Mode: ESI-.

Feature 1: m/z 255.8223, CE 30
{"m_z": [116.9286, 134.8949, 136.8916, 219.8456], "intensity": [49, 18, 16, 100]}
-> Likely inorganic or metal-containing ion. Estimated probability 0.80. Eluted at 346 s.

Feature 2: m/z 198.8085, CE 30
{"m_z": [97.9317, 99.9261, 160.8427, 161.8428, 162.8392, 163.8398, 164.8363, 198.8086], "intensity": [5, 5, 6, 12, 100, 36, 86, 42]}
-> Likely inorganic or metal-containing ion. Estimated probability 0.80. Eluted at 347 s.

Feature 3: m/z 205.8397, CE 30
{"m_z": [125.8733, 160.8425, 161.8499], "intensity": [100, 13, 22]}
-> Likely inorganic or metal-containing ion. Estimated probability 0.80. Eluted at 347 s.

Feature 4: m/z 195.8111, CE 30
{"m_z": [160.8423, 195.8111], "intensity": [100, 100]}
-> Likely inorganic or metal-containing ion. Estimated probability 0.80. Eluted at 349 s.

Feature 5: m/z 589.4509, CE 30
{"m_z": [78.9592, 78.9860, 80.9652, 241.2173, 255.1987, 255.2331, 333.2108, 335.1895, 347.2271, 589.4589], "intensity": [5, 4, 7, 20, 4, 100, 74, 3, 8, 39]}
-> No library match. Ranked ion formulas (unconfirmed): C33H65O6S- (72% of fragment height); C35H62N2O3P- (67% of fragment height). Eluted at 353 s.

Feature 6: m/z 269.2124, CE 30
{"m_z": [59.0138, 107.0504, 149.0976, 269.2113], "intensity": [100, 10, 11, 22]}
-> Likely formula C16H30O3 ([M-H]-, ion C16H29O3-). Estimated probability 0.77. Eluted at 357 s.
Annotated peaks: m/z 269.2113 C16H29O3- (precursor); m/z 107.0504 C7H7O- (loss of C9H22O2); m/z 59.0138 C2H3O2-

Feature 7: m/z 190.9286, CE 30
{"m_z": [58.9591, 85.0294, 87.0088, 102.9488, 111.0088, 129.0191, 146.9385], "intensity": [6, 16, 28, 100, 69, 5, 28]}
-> Likely inorganic or metal-containing ion. Estimated probability 0.80. The spectrum may be mixed. Eluted at 358 s.

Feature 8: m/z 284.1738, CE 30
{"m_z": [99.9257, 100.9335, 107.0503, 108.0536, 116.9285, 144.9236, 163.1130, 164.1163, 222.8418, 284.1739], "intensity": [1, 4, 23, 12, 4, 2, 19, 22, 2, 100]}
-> Likely formula C19H24O2 ([M-H]-, ion C19H23O2-). Likely class: Benzene and substituted derivatives. The selected precursor is its M+1 isotope peak. Estimated probability 0.93. Eluted at 361 s.

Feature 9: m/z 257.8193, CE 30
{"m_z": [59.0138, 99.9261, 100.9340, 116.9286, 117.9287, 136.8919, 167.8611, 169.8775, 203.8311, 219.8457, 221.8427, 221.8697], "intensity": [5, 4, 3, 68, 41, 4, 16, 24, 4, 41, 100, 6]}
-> Likely inorganic or metal-containing ion. Estimated probability 0.80. Eluted at 362 s.

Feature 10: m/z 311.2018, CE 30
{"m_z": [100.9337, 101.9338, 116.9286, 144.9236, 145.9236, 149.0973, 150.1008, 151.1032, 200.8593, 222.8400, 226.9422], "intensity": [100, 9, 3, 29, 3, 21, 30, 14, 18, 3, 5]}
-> Ion formula C21H27O2-; adduct and structure open. A better scan would help confirm this. Much of the strong signal is not assigned to this ion. Eluted at 363 s.

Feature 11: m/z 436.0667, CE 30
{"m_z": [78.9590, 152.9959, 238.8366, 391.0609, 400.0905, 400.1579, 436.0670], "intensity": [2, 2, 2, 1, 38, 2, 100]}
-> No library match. No formula scored well. Precursor loses HCl to 400.0905. Eluted at 363 s.

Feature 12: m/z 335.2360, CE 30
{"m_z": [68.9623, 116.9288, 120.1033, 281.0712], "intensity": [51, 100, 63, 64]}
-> Tentative composition C18H36ClO3-. A better scan would help confirm this. Much of the strong signal is not assigned to this ion. Eluted at 369 s.

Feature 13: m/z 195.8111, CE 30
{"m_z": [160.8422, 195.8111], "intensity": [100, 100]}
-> Likely inorganic or metal-containing ion. Estimated probability 0.80. Eluted at 370 s.

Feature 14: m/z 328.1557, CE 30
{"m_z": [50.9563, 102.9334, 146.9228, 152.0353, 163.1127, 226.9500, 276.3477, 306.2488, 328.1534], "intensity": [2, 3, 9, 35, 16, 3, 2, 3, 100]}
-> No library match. Ranked ion formulas (unconfirmed): C19H22NO4- (47% of fragment height). If right, neutral C19H23NO4, [M-H]-. Under C19H22NO4-: fragment formulas: 163.1127 C11H15O-, 152.0353 C7H6NO3-. Eluted at 382 s.

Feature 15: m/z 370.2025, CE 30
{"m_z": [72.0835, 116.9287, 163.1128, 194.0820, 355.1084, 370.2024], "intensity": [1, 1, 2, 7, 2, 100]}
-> Tentative composition C22H28NO4-. Estimated probability 0.57. Eluted at 383 s.
Annotated peaks: m/z 370.2024 C22H28NO4- (precursor); m/z 194.0820 C10H12NO3- (loss of C12H16O); m/z 163.1128 C11H15O-

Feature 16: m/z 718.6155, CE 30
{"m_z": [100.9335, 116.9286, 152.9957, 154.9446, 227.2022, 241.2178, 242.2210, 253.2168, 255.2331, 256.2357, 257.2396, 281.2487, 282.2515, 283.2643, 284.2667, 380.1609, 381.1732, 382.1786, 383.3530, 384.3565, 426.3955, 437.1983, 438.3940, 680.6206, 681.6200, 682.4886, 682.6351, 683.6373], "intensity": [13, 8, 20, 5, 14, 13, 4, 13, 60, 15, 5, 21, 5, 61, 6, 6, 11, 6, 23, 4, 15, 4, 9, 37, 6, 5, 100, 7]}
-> Likely formula C42H85NO5 ([M+Cl]-, ion C42H85ClNO5-). Estimated probability 0.83. Eluted at 385 s.
Annotated peaks: m/z 682.6351 C42H84NO5- (loss of HCl); m/z 426.3955 C26H52NO3-; m/z 383.3530 C24H47O3-; m/z 283.2643 C18H35O2-; m/z 281.2487 C18H33O2-; m/z 255.2331 C16H31O2-; m/z 253.2168 C16H29O2-; m/z 241.2178 C15H29O2-; m/z 227.2022 C14H27O2-; m/z 152.9957 C4H6ClO4-

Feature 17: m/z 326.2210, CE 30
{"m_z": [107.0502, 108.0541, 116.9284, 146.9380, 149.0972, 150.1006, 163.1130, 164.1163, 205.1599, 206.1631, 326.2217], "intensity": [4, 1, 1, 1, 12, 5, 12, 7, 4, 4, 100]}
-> Ion formula C22H29O2-; adduct and structure open. The selected precursor is its M+1 isotope peak. Estimated probability 0.96. Eluted at 387 s.

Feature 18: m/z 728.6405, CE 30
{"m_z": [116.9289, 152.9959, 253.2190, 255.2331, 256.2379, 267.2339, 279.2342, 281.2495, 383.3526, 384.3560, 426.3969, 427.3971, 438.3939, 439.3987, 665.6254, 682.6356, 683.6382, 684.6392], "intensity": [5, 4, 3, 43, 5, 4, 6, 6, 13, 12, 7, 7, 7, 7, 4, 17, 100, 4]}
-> Ion formula C43H86NO7-; adduct and structure open. Eluted at 389 s.

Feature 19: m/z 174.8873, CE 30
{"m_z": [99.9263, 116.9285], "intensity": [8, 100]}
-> Likely inorganic or metal-containing ion. Estimated probability 0.80. Eluted at 396 s.

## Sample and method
Source: Lacticaseibacillus casei
Mass spectrometer: Thermo Orbitrap Exploris 120
Preparation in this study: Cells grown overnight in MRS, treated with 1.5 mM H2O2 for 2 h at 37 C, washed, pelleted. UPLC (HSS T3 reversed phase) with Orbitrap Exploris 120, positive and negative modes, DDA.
Method: negative ion mode, reversed phase
Medium: MRS
Material: bacterial cells
Dose: 1.5 mM
Time: 2 hours
Genotype: evolved strain
Treatment: hydrogen peroxide oxidative stress
Title: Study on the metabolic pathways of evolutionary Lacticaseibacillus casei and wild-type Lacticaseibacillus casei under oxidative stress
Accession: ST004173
